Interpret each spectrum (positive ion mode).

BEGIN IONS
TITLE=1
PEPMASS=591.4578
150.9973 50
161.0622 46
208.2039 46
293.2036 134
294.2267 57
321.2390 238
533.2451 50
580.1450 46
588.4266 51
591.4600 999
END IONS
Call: Best ion formula, uncertain: C34H64NaO6+. This scan alone may not settle the call. tR 512 s.

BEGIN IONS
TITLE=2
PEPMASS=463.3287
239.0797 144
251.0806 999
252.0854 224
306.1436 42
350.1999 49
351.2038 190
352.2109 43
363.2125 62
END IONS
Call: Ion C30H43N2O2+, likely [M+H]+ of C30H42N2O2; structure open. This scan alone may not settle the call. tR 641 s.
Candidates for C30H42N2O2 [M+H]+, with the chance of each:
1,4-bis(2-ethylhexylamino)anthracene-9,10-dione, CCCCC(CC)CNc1ccc(NCC(CC)CCCC)c2c1C(=O)c1ccccc1C2=O (0.13)
1,4-bis(octylamino)anthracene-9,10-dione, CCCCCCCCNc1ccc(NCCCCCCCC)c2c1C(=O)c1ccccc1C2=O (0.11)
not listed (0.76)
Peak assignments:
251.0806 C15H11N2O2+
239.0797 C14H11N2O2+

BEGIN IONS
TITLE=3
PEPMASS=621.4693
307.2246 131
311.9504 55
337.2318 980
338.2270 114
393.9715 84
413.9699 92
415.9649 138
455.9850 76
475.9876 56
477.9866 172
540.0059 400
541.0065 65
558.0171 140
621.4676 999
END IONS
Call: Best ion formula, uncertain: C35H66NaO7+. This scan alone may not settle the call. tR 504 s.

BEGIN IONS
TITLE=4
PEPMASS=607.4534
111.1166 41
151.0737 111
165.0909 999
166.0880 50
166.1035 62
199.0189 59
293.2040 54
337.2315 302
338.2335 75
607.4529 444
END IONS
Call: Best ion formula, uncertain: C34H64NaO7+. This scan alone may not settle the call. tR 454 s.
Peak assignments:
607.4529 C34H64NaO7+ precursor
165.0909 C10H13O2+
151.0737 C7H12NaO2+
111.1166 C8H15+

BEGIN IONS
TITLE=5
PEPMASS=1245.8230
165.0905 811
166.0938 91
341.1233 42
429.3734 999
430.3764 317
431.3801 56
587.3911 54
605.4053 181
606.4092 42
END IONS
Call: Best ion formula, uncertain: C70H117O18+. tR 449 s.
Peak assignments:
429.3734 C29H49O2+
341.1233 C16H21O8+
165.0905 C10H13O2+

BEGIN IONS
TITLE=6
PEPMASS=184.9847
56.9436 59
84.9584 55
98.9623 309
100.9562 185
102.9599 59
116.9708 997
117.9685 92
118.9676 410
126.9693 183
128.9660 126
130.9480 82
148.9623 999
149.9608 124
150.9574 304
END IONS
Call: Likely inorganic or metal-containing ion. tR 819 s.

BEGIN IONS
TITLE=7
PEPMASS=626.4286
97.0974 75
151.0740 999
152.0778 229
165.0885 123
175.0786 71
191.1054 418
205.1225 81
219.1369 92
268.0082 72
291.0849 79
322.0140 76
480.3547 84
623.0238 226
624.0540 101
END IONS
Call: Best ion formula, uncertain: C34H60NO9+. This scan alone may not settle the call. tR 442 s.

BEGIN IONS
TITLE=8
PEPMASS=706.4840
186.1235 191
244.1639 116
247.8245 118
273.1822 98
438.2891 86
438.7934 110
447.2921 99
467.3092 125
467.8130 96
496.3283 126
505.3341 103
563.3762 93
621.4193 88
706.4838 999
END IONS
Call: Not annotated. tR 777 s.

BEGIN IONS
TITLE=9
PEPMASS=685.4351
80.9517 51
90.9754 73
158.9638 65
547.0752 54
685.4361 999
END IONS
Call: Composition C42H63NaO4P+; not identified further. Another ion of the same compound would help confirm this. tR 700 s.

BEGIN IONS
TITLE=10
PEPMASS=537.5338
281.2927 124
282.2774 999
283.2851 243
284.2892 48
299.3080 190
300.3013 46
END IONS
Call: [M+H]+ of C34H68N2O2; a weak lead is N-[2-(hexadecanoylamino)ethyl]hexadecanamide, CCCCCCCCCCCCCCCC(=O)NCCNC(=O)CCCCCCCCCCCCCCC or something close to it. Likely class: Fatty Acyls. tR 609 s.
Candidates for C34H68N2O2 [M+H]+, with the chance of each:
N-[2-(hexadecanoylamino)ethyl]hexadecanamide, CCCCCCCCCCCCCCCC(=O)NCCNC(=O)CCCCCCCCCCCCCCC (0.68)
not listed (0.32)
Peak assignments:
282.2774 C18H36NO+

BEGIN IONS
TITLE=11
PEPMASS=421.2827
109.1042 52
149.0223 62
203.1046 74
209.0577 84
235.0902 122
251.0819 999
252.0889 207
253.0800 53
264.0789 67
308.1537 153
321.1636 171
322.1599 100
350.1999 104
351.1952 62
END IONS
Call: [M+H]+ of C27H36N2O2; a weak lead is 1-(2-ethylhexylamino)-4-(pentylamino)anthracene-9,10-dione, CCCCCNc1ccc(NCC(CC)CCCC)c2c1C(=O)c1ccccc1C2=O or something close to it. Likely class: Anthracenes. This scan alone may not settle the call. tR 595 s.
Candidates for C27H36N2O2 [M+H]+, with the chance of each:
1-(2-ethylhexylamino)-4-(pentylamino)anthracene-9,10-dione, CCCCCNc1ccc(NCC(CC)CCCC)c2c1C(=O)c1ccccc1C2=O (0.07)
CCCCC(CC)CNc1ccc(NCCC(C)C)c2c1C(=O)c1ccccc1C2=O (0.03)
CCCCCCCCNc1ccc(NCCCCC)c2c1C(=O)c1ccccc1C2=O (in silico) (0.03)
not listed (0.87)
Peak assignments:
350.1999 C22H26N2O2+•
252.0889 C15H12N2O2+•
251.0819 C15H11N2O2+

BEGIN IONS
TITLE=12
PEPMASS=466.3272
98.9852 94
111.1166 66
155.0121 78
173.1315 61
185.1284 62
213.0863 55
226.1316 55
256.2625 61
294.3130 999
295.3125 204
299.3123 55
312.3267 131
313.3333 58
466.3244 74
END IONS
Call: Composition C23H49NO6P+; not identified further. tR 444 s.

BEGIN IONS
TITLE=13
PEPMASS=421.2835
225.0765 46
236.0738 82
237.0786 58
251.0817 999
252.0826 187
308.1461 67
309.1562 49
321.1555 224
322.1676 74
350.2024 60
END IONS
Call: Ion C27H37N2O2+, likely [M+H]+ of C27H36N2O2; structure open. This scan alone may not settle the call. tR 600 s.
Candidates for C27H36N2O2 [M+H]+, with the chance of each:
1-(2-ethylhexylamino)-4-(pentylamino)anthracene-9,10-dione, CCCCCNc1ccc(NCC(CC)CCCC)c2c1C(=O)c1ccccc1C2=O (0.09)
CCCCCCCCNc1ccc(NCCCCC)c2c1C(=O)c1ccccc1C2=O (in silico) (0.07)
not listed (0.84)
Peak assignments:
251.0817 C15H11N2O2+

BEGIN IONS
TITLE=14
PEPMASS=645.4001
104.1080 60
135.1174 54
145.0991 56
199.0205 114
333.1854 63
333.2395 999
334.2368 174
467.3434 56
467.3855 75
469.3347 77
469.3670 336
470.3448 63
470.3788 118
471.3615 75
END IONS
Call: Ion C35H58NaO9+, likely [M+Na]+ of C35H58O9; structure open. This scan alone may not settle the call. tR 460 s.
Peak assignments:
469.3347 C23H49O9+
333.2395 C19H34NaO3+
333.1854 C23H25O2+
199.0205 C6H8NaO6+
135.1174 C10H15+

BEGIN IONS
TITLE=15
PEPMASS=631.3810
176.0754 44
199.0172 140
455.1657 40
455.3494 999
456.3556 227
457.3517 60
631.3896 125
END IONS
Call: Ion C34H56NaO9+, likely [M+Na]+ of C34H56O9; structure open. tR 441 s.
Peak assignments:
455.3494 C28H48NaO3+

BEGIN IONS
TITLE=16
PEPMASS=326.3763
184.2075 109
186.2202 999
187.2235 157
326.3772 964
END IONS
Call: [M]+ of C22H48N; a weak lead is Didecyl-dimethylammonium, CCCCCCCCCC[N+](C)(C)CCCCCCCCCC or something close to it. Likely class: Organonitrogen compounds. This scan alone may not settle the call. tR 663 s.
Candidates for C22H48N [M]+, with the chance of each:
Didecyl-dimethylammonium, CCCCCCCCCC[N+](C)(C)CCCCCCCCCC (0.53)
not listed (0.47)
Peak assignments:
326.3772 C22H48N+ precursor
186.2202 C12H28N+

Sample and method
Sample origin: Mus musculus
MS platform: maXis
Preparation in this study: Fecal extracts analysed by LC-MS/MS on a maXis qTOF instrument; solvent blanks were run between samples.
Method: maXis qTOF, LC-MS/MS
Treatment: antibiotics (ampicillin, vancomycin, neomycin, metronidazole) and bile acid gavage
Time: week 2, t=0
Material: feces
Data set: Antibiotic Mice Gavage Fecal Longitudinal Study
